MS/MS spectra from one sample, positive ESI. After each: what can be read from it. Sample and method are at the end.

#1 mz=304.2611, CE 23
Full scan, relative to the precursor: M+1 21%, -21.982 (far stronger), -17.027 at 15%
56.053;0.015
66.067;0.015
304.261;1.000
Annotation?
Composition C18H35NNaO+; not identified further. Another ion of the same compound would help confirm this. tR 5.2 min.

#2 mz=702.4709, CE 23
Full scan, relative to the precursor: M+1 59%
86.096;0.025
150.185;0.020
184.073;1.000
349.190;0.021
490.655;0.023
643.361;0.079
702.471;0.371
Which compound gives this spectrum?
A weak lead: PS 31:1, C37H70NO10P, [M+H-H2O]+. This scan alone may not settle the call. Estimated probability 0.69. tR 5.3 min.

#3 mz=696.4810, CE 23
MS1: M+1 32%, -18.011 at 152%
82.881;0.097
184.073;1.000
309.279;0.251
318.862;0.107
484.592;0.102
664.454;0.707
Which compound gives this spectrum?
Mass differences fit CH4O to 664.454. Tentative composition C35H71NO10P+. Another ion of the same compound would help confirm this. Estimated probability 0.69. tR 5.3 min.

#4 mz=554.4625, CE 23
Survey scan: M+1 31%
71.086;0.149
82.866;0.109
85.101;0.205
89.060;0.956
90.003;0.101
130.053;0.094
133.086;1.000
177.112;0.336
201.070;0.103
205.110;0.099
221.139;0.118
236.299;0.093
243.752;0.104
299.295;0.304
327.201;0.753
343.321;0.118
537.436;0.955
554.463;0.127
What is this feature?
Mass differences fit NH3 to 537.436. Assigned ions: 537.436 C29H61O8+, 327.201 C14H31O8+, 299.295 C19H39O2+. [M+NH4]+ of C29H60O8; a weak lead is CCCCCCCCCCCCCCCOCCOCCOCCOCCOCCOCCOCCO or something close to it. Likely class: Organooxygen compounds. Estimated probability 0.58. tR 5.3 min.
Structure candidates for C29H60O8 [M+NH4]+, most likely first: 58% CCCCCCCCCCCCCCCOCCOCCOCCOCCOCCOCCOCCO; 42% not listed

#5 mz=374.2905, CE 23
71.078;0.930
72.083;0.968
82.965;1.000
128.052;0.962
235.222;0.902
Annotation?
Tentative composition C20H40NO5+. This scan alone may not settle the call. The spectrum may be mixed. tR 5.3 min.

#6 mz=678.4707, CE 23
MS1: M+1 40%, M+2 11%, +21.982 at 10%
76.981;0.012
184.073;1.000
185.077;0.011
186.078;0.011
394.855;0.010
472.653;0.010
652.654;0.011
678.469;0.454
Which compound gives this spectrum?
Likely the lipid PC 27:1;O (C35H68NO9P, [M+H]+). Estimated probability 0.71. tR 5.3 min.

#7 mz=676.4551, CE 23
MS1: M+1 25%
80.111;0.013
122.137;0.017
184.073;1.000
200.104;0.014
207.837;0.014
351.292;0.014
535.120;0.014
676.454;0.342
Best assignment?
A weak lead: PS O-29:2, C35H66NO9P, [M+H]+. Estimated probability 0.57. tR 5.3 min.

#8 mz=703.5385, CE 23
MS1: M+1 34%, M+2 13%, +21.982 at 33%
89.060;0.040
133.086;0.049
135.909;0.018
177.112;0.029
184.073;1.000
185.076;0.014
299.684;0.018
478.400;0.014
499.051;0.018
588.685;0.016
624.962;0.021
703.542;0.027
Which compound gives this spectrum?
A weak lead: SM 33:2;O3, C38H75N2O7P, [M+H]+. Estimated probability 0.58. tR 5.3 min.

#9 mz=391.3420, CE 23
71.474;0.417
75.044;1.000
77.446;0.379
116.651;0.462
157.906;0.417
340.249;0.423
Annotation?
Composition C22H47O5+; not identified further. This scan alone may not settle the call. Some main peaks are unassigned, so the spectrum may be mixed. The spectrum may be mixed. tR 5.3 min.

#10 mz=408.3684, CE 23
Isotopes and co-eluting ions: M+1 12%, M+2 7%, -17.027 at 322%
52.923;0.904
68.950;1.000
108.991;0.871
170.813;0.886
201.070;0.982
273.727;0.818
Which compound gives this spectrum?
Tentative composition C22H50NO5+. Another ion of the same compound would help confirm this. Some main peaks are unassigned, so the spectrum may be mixed. tR 5.4 min.

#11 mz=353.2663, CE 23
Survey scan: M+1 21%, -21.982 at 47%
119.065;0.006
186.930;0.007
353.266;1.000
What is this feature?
Likely siloxane background ion. This scan alone may not settle the call. Estimated probability 0.93. tR 5.4 min.

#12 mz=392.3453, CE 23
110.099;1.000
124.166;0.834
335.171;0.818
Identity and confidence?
Tentative composition C22H47O5+. What was isolated is the M+1 isotope of that ion. The spectrum may be mixed. tR 5.4 min.

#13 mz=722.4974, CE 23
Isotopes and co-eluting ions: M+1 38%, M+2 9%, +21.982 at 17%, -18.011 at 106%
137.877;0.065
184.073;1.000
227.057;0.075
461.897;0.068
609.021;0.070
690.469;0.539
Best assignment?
Tentative composition C37H73NO10P+. This scan alone may not settle the call. Estimated probability 0.72. tR 5.4 min.

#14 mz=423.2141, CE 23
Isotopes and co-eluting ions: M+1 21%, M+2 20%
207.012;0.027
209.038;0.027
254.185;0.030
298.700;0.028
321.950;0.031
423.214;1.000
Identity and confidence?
Tentative composition C19H36O8P+. May be an in-source fragment. tR 5.4 min.

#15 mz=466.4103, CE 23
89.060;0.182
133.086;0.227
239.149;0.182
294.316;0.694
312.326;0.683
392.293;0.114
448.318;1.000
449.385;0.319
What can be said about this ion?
Mass differences fit NH3 to 449.385. Main product ions: 449.385 C25H53O6+, 239.149 C10H23O6+. Tentative composition C25H56NO6+. The spectrum may be mixed. tR 5.4 min.

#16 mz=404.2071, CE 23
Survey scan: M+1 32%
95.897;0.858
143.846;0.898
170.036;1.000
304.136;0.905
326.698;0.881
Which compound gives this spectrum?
Tentative composition C22H30NO6+. This scan alone may not settle the call. Some main peaks are unassigned, so the spectrum may be mixed. tR 5.4 min.

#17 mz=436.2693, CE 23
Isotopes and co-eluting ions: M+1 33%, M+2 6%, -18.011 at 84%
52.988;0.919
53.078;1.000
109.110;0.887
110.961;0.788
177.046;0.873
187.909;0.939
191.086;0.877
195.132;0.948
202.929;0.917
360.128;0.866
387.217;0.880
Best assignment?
Tentative composition C24H38NO6+. This scan alone may not settle the call. tR 5.4 min.

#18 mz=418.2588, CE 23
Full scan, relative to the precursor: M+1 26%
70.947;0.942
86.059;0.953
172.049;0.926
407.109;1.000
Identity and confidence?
Tentative composition C24H36NO5+. Another ion of the same compound would help confirm this. Some main peaks are unassigned, so the spectrum may be mixed. tR 5.4 min.

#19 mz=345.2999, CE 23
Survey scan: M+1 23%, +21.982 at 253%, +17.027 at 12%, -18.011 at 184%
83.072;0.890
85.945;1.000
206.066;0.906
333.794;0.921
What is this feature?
Composition C20H41O4+; not identified further. Another ion of the same compound would help confirm this. Some main peaks are unassigned, so the spectrum may be mixed. tR 5.4 min.

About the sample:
Organism: Homo sapiens
Acquired on: Thermo Orbitrap Exploris 240
Run details: treatment: mock infection; time: 72 hours post infection; strain: HFF-hTERT fibroblasts; material: cultured fibroblast cells; chromatography: Reversed phase; Phenomenex Kinetex C18 (100 x 2.1mm,2.6um)
Project: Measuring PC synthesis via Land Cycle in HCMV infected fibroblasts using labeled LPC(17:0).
